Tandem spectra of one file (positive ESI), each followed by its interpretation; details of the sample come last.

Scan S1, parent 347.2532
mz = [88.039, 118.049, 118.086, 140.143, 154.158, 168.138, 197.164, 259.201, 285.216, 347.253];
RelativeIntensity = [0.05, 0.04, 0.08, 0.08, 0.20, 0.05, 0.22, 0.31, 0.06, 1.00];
C17H35N2O5+; most likely C17H34N2O5 as [M+H]+. No structure assigned. A better scan would help confirm this. Estimated probability 0.79. It comes off at 132 s.
Peak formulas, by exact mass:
m/z 88.039 C3H6NO2+
m/z 118.049 C4H8NO3+
m/z 118.086 C5H12NO2+
m/z 140.143 C9H18N+
m/z 154.158 C10H20N+
m/z 168.138 C10H18NO+
m/z 197.164 C11H21N2O+
m/z 259.201 C13H27N2O3+
m/z 285.216 C15H29N2O3+
m/z 347.253 C17H35N2O5+ precursor

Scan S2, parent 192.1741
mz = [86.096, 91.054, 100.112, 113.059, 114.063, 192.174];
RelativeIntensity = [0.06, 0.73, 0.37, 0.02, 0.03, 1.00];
[M]+ of C13H22N; a weak lead is Benzyl-triethylammonium, CC[N+](CC)(CC)Cc1ccccc1 or something close to it. Estimated probability 0.68. It comes off at 119 s.
Possible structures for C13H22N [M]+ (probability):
0.47 Benzyl-triethylammonium, CC[N+](CC)(CC)Cc1ccccc1
0.53 other
Peak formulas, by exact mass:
m/z 86.096 C5H12N+
m/z 91.054 C7H7+
m/z 100.112 C6H14N+
m/z 192.174 C13H22N+ precursor

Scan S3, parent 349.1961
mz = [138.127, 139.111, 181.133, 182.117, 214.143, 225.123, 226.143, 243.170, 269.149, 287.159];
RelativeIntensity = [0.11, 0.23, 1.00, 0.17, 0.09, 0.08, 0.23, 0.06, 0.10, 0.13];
Best ion formula, uncertain: C15H29N2O7+. Another ion of the same compound would help confirm this. Estimated probability 0.60. It comes off at 128 s.
Peak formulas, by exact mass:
m/z 138.127 C9H16N+
m/z 139.111 C9H15O+
m/z 181.133 C10H17N2O+
m/z 182.117 C10H16NO2+
m/z 214.143 C11H20NO3+
m/z 226.143 C12H20NO3+
m/z 243.170 C12H23N2O3+
m/z 269.149 C13H21N2O4+
m/z 287.159 C13H23N2O5+

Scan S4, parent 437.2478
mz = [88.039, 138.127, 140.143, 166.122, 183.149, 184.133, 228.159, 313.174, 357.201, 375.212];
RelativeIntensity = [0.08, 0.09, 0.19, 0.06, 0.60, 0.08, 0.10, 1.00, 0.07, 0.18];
Small ions: 166.122 C10H16NO+, 140.143 C9H18N+, 138.127 C9H16N+, 88.039 C3H6NO2+. No confident formula. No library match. It comes off at 149 s.

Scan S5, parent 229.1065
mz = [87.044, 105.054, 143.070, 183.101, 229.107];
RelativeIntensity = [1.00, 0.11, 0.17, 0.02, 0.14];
C11H17O5+; most likely C11H16O5 as [M+H]+. No structure assigned. A better scan would help confirm this. Estimated probability 0.71. It comes off at 148 s.
Peak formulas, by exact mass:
m/z 87.044 C4H7O2+
m/z 105.054 C4H9O3+
m/z 143.070 C7H11O3+
m/z 229.107 C11H17O5+ precursor

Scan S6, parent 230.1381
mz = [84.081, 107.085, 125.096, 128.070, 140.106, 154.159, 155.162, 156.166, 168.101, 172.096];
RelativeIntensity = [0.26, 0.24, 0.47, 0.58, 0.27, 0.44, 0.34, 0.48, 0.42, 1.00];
C11H20NO4+; most likely C11H19NO4 as [M+H]+. No structure assigned. Estimated probability 0.82. It comes off at 126 s.
Peak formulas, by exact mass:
m/z 84.081 C5H10N+
m/z 107.085 C8H11+
m/z 125.096 C8H13O+
m/z 128.070 C6H10NO2+
m/z 140.106 C8H14NO+
m/z 168.101 C9H14NO2+
m/z 172.096 C8H14NO3+

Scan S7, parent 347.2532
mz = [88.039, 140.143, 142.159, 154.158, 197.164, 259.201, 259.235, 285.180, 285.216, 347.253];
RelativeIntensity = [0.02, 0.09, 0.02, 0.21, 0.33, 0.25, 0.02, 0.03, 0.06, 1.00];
C17H35N2O5+; most likely C17H34N2O5 as [M+H]+. No structure assigned. A better scan would help confirm this. Estimated probability 0.73. It comes off at 138 s.
Peak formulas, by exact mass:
m/z 88.039 C3H6NO2+
m/z 140.143 C9H18N+
m/z 142.159 C9H20N+
m/z 154.158 C10H20N+
m/z 197.164 C11H21N2O+
m/z 259.201 C13H27N2O3+
m/z 285.180 C14H25N2O4+
m/z 285.216 C15H29N2O3+
m/z 347.253 C17H35N2O5+ precursor

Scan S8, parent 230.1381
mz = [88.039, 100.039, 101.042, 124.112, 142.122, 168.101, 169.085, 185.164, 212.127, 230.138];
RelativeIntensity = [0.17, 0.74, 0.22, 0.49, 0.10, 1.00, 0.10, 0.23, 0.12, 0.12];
C11H20NO4+; most likely C11H19NO4 as [M+H]+. No structure assigned. Estimated probability 0.84. It comes off at 110 s.
Possible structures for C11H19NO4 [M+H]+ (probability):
0.20 CCC=CCCCNC(CC(=O)O)C(=O)O
0.80 other
Peak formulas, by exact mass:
m/z 88.039 C3H6NO2+
m/z 100.039 C4H6NO2+
m/z 124.112 C8H14N+
m/z 142.122 C8H16NO+
m/z 168.101 C9H14NO2+
m/z 169.085 C9H13O3+
m/z 212.127 C11H18NO3+
m/z 230.138 C11H20NO4+ precursor

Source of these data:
Organism or sample type: Homo sapiens
Instrument: Q Exactive
Sample: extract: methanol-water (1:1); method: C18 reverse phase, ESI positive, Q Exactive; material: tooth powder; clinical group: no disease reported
Project: phase2 1000 teeth
Tags: Teeth, Stains
Repository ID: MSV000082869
